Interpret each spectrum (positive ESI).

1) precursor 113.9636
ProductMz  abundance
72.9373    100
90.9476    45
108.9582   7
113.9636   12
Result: Likely iron adduct ion: FeC2H4NO+. Estimated probability 0.97. RT = 5.6 min

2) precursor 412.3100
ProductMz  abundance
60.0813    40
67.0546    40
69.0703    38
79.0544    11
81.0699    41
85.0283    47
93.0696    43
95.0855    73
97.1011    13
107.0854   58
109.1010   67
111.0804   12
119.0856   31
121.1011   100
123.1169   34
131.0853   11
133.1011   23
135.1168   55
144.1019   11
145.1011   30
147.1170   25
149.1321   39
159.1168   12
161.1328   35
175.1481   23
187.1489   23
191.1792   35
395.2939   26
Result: Low-mass fragments fit 161.1328 C12H17+, 159.1168 C12H15+, 149.1321 C11H17+, 147.1170 C11H15+, 145.1011 C11H13+, 144.1019 C7H14NO2+, 135.1168 C10H15+, 133.1011 C10H13+, 131.0853 C10H11+, 123.1169 C9H15+, 121.1011 C9H13+, 119.0856 C9H11+, 111.0804 C7H11O+, 109.1010 C8H13+, 107.0854 C8H11+, 97.1011 C7H13+, 95.0855 C7H11+, 93.0696 C7H9+, 85.0283 C4H5O2+, 81.0699 C6H9+, 79.0544 C6H7+, 69.0703 C5H9+, 67.0546 C5H7+, 60.0813 C3H10N+. Often a marker: 85.0283 (the acylcarnitine marker); isomers are possible. RT = 5.6 min

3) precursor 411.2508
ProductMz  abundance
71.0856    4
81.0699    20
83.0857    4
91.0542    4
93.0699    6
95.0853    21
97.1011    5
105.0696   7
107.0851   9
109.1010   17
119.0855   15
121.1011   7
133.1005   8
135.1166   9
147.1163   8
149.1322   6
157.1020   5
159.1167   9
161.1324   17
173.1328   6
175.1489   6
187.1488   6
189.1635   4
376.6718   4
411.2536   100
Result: Low-mass fragments fit 173.1328 C13H17+, 161.1324 C12H17+, 159.1167 C12H15+, 149.1322 C11H17+, 147.1163 C11H15+, 135.1166 C10H15+, 133.1005 C10H13+, 121.1011 C9H13+, 119.0855 C9H11+, 109.1010 C8H13+, 107.0851 C8H11+, 105.0696 C8H9+, 97.1011 C7H13+, 95.0853 C7H11+, 93.0699 C7H9+, 91.0542 C7H7+, 83.0857 C6H11+, 81.0699 C6H9+, 71.0856 C5H11+. Often a marker: 91.0542 (benzyl or tropylium); isomers are possible. Tentative formulas, best first: C19H40O7P+ 0.36; C26H35O4+ 0.31. RT = 5.5 min

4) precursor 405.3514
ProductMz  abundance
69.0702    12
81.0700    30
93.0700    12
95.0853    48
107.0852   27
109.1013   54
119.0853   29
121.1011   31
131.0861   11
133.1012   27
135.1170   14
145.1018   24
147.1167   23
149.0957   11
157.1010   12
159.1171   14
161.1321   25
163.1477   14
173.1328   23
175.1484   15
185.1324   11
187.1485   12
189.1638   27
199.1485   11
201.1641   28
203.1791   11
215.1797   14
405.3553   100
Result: Tentative formulas, best first: C30H45+ 0.88. Under C30H45+: main product ions: 215.1797 C16H23+, 203.1791 C15H23+, 201.1641 C15H21+, 199.1485 C15H19+, 189.1638 C14H21+, 187.1485 C14H19+, 185.1324 C14H17+, 175.1484 C13H19+, 173.1328 C13H17+, 163.1477 C12H19+, 161.1321 C12H17+, 159.1171 C12H15+, 157.1010 C12H13+, 147.1167 C11H15+, 145.1018 C11H13+, 135.1170 C10H15+, 133.1012 C10H13+, 131.0861 C10H11+, 121.1011 C9H13+, 119.0853 C9H11+, 109.1013 C8H13+, 107.0852 C8H11+, 95.0853 C7H11+, 93.0700 C7H9+, 81.0700 C6H9+, 69.0702 C5H9+. RT = 5.5 min

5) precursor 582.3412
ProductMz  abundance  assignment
81.0699    10         C6H9+
93.0696    4
95.0856    13         C7H11+
105.0698   4
107.0856   11         C8H11+
109.1013   11         C8H13+
119.0858   3
121.1012   9          C9H13+
135.1170   11         C10H15+
146.0599   100        C9H8NO+
147.1163   4
159.1164   4
161.1326   4          C12H17+
173.1326   4          C13H17+
174.0548   51         C10H8NO2+
177.1646   3
187.1486   3
189.1635   4          C14H21+
192.0654   77         C10H10NO3+
201.1645   8          C15H21+
203.1791   5          C15H23+
217.1951   3
229.1953   9          C17H25+
Result: The ion is C34H48NO7+. Likely class: Steroids and steroid derivatives. This scan alone may not settle the call. Estimated probability 0.94. RT = 5.5 min

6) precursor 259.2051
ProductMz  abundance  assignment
79.0544    6          C6H7+
81.0697    9          C6H9+
91.0543    11         C7H7+
93.0698    13         C7H9+
95.0853    11         C7H11+
105.0698   27         C8H9+
107.0855   11         C8H11+
117.0698   12         C9H9+
119.0857   18         C9H11+
121.1011   14         C9H13+
131.0853   15         C10H11+
133.1012   16         C10H13+
143.0851   14         C11H11+
145.1008   24         C11H13+
147.1172   22         C11H15+
157.1010   14         C12H13+
159.1168   20         C12H15+
161.1327   31         C12H17+ (loss of C6H10O)
171.1165   19         C13H15+ (loss of C5H12O)
173.1321   9          C13H17+ (loss of C5H10O)
175.1482   11         C13H19+ (loss of C5H8O)
185.1325   21         C14H17+ (loss of C4H10O)
199.1477   21         C15H19+ (loss of C3H8O)
218.1497   10
227.1557   9
228.0479   46
241.1943   32         C18H25+ (loss of H2O)
259.2055   100        C18H27O+ (precursor)
Result: The ion is C18H27O+. Estimated probability 1.00. RT = 5.6 min

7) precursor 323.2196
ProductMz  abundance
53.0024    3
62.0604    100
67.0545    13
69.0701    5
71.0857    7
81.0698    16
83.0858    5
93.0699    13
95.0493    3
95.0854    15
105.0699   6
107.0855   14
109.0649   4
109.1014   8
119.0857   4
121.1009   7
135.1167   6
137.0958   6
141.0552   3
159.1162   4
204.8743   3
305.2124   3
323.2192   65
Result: Low-mass fragments fit 135.1167 C10H15+, 121.1009 C9H13+, 109.1014 C8H13+, 107.0855 C8H11+, 105.0699 C8H9+, 95.0854 C7H11+, 93.0699 C7H9+, 81.0698 C6H9+, 71.0857 C5H11+, 67.0545 C5H7+, 62.0604 C2H8NO+. RT = 5.5 min

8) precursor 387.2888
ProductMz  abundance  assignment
55.0546    6          C4H7+
81.0700    20         C6H9+
93.0699    12         C7H9+
95.0855    20         C7H11+
105.0698   11         C8H9+
107.0856   21         C8H11+
109.1012   10         C8H13+
113.8636   6
115.0755   11         C6H11O2+
119.0855   11         C9H11+
121.1009   11         C9H13+
131.0856   6          C10H11+
133.1010   11         C10H13+
135.1168   9          C10H15+
145.1012   8          C11H13+
147.1169   13         C11H15+
159.1168   27         C12H15+
199.1482   20         C15H19+
201.1644   6          C15H21+
209.1326   6          C16H17+
213.1637   20         C16H21+
227.1429   12         C16H19O+
227.1782   6
259.1706   6
337.2522   22         C24H33O+ (loss of CH6O2)
369.2354   7
369.2784   100        C25H37O2+ (loss of H2O)
387.2912   8          C25H39O3+ (precursor)
Result: Likely Cholic Acid, Methyl Ester, COC(=O)CCC(C)C1CCC2C3C(O)CC4CC(O)CCC4(C)C3CC(O)C12C or a close isomer (C25H42O5, [M+H-2H2O]+). Likely class: Steroids and steroid derivatives. Estimated probability 0.79. RT = 5.7 min.
Chance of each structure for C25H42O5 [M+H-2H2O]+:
  Cholic Acid, Methyl Ester, COC(=O)CCC(C)C1CCC2C3C(O)CC4CC(O)CCC4(C)C3CC(O)C12C: 34%
  not listed: 66%

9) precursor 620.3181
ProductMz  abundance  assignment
230.0190   4
230.0423   100        C5H13NO7P+
413.2672   13
620.3174   18         C29H51NO11P+ (precursor)
Result: Tentative composition C29H51NO11P+. This ion alone may not settle the call. Estimated probability 0.66. RT = 5.6 min

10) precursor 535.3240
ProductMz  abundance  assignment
58.9919    4
71.0861    8          C5H11+
71.9614    4
81.0700    6          C6H9+
93.0697    5          C7H9+
95.0499    4          C6H7O+
261.1464   9          C14H22NaO3+
279.1558   34         C14H24NaO4+
297.1683   23
535.3252   100        C28H48NaO8+ (precursor)
Result: Tentative composition C28H48NaO8+. This scan alone may not settle the call. Estimated probability 0.71. RT = 5.6 min

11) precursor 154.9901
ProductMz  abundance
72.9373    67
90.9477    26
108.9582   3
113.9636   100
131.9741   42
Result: Likely inorganic or metal-containing ion. Estimated probability 0.80. RT = 5.7 min

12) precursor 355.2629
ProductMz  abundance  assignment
81.0699    16         C6H9+
91.0541    5          C7H7+
93.0699    12         C7H9+
95.0854    19         C7H11+
105.0696   6          C8H9+
107.0854   16         C8H11+
109.1012   7          C8H13+
119.0854   7          C9H11+
121.1010   12         C9H13+
131.0855   5          C10H11+
133.1010   6          C10H13+
135.1168   7          C10H15+
145.1008   31         C11H13+
147.1167   13         C11H15+
149.1325   16         C11H17+
159.1168   18         C12H15+
173.1311   6
185.1321   7          C14H17+
199.1478   7          C15H19+
213.1637   7          C16H21+
215.1801   6          C16H23+
245.1536   6          C16H21O2+
250.1630   7
294.2426   7
309.2568   39         C23H33+ (loss of CH2O2)
337.2534   14         C24H33O+ (loss of H2O)
338.2661   6
355.2634   100        C24H35O2+ (precursor)
Result: [M+H-2H2O]+ of C24H38O4; best candidate, uncertain: 12-Ketolithocholic acid, CC(CCC(=O)O)C1CCC2C3CCC4CC(O)CCC4(C)C3CC(=O)C12C. Likely class: Steroids and steroid derivatives. Estimated probability 0.59. RT = 5.5 min.
Chance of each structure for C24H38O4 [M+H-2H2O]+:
  12-Ketolithocholic acid, CC(CCC(=O)O)C1CCC2C3CCC4CC(O)CCC4(C)C3CC(=O)C12C: 59%
  not listed: 41%

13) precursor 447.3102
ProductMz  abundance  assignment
68.9417    4
70.0225    4
71.0859    4          C5H11+
79.0546    6          C6H7+
81.0700    8          C6H9+
93.0699    6          C7H9+
95.0856    12         C7H11+
145.1021   8          C11H13+
161.1342   6
166.8889   5
186.0735   6
208.0197   5
209.1330   7          C16H17+
251.1793   46
253.1936   7
261.2918   5
269.1895   100        C19H25O+
306.2786   27
429.2980   23         C27H41O4+ (loss of H2O)
Result: Tentative composition C27H43O5+. Estimated probability 0.66. RT = 5.7 min

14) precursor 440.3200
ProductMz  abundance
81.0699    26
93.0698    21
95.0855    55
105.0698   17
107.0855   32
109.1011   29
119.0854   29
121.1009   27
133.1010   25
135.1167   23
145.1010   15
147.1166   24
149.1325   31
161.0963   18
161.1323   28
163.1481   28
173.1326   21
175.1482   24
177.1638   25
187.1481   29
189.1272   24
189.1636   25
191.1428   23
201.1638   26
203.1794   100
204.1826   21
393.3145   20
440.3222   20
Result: Low-mass fragments fit 173.1326 C13H17+, 163.1481 C12H19+, 161.1323 C12H17+, 149.1325 C11H17+, 147.1166 C11H15+, 145.1010 C11H13+, 135.1167 C10H15+, 133.1010 C10H13+, 121.1009 C9H13+, 119.0854 C9H11+, 109.1011 C8H13+, 107.0855 C8H11+, 105.0698 C8H9+, 95.0855 C7H11+, 93.0698 C7H9+, 81.0699 C6H9+. Tentative formulas, best first: C25H46NO3S+ 0.42; C21H46NO8+ 0.30. RT = 5.6 min

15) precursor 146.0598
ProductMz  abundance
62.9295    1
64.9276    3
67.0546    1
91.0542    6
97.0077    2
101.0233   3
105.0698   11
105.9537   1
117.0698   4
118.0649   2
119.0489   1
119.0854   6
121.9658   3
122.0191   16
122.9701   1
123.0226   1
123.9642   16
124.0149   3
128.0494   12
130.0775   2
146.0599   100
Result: The ion is C9H8NO+. RT = 5.5 min

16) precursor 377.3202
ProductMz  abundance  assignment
69.0704    10         C5H9+
81.0702    40         C6H9+
83.0860    9          C6H11+
93.0700    9          C7H9+
95.0856    55         C7H11+
105.0700   12         C8H9+
107.0856   24         C8H11+
109.1015   29         C8H13+
119.0860   15         C9H11+
121.1014   14         C9H13+
123.1170   12         C9H15+
131.0855   47         C10H11+
145.1011   74         C11H13+
149.1322   74         C11H17+
157.1014   9          C12H13+
163.1479   55         C12H19+
171.1174   9          C13H15+
173.1320   72         C13H17+
177.1649   24
187.1489   25         C14H19+
199.1475   92         C15H19+
201.1646   24         C15H21+
203.1800   15         C15H23+
213.1640   35         C16H21+
227.1808   11
239.1796   23         C18H23+
331.1878   9
377.3197   100        C28H41+ (precursor)
Result: Tentative composition C28H41+. Estimated probability 0.74. RT = 5.6 min

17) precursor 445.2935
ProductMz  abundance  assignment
67.0548    7          C5H7+
69.0702    9          C5H9+
81.0702    8          C6H9+
85.0285    36         C4H5O2+
95.0853    15         C7H11+
107.0855   13         C8H11+
109.1009   11         C8H13+
118.0858   8
119.0856   13         C9H11+
121.1007   10         C9H13+
149.0970   10         C10H13O+
153.0788   6
159.1168   10         C12H15+
173.1320   8          C13H17+
199.2158   6
201.1270   8          C14H17O+
207.8819   8
211.1490   8
253.1956   28         C19H25+
271.2053   27         C19H27O+
285.1837   41         C19H25O2+
427.2807   9
445.2946   100        C27H41O5+ (precursor)
Result: Tentative composition C27H41O5+. Estimated probability 0.74. RT = 5.7 min

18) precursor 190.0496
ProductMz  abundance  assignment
95.0854    4
105.0698   4
119.0855   8
133.1012   8
134.0598   4          C8H8NO+ (loss of C2O2)
144.0440   3
147.0806   5
147.1169   5
161.1325   4
162.0548   100        C9H8NO2+ (loss of CO)
Result: [M+H]+ of C10H7NO3; best candidate, uncertain: Kynurenic acid, O=C(O)c1cc(=O)c2ccccc2[nH]1. Estimated probability 0.56. RT = 5.6 min.
Chance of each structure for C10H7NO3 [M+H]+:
  Kynurenic acid, O=C(O)c1cc(=O)c2ccccc2[nH]1: 56%
  not listed: 44%

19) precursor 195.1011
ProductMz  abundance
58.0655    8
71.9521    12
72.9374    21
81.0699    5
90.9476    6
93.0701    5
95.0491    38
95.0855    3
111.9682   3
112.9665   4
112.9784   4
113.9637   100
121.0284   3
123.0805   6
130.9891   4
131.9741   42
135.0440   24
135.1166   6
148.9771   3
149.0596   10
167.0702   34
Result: Likely formula C11H14O3 ([M+H]+, ion C11H15O3+). Some main peaks are unassigned, so the spectrum may be mixed. RT = 5.6 min

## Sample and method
Species: Mus musculus
Instrument: Q Exactive
Preparation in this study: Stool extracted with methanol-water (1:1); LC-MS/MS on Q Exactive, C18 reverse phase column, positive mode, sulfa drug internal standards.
Sample: material: stool; extract: methanol-water (1:1); time: necropsy; latitude and longitude as deposited: 42.06 N, 87.67 W; sleep: ad libitum; treatment: BBS (control); strain: C57BL/6N; method: C18 reverse phase, positive mode, Q Exactive
Study: ONR Primary - Stool
Tags: sleep, GNPS, ONR, Stool, Metabolomics
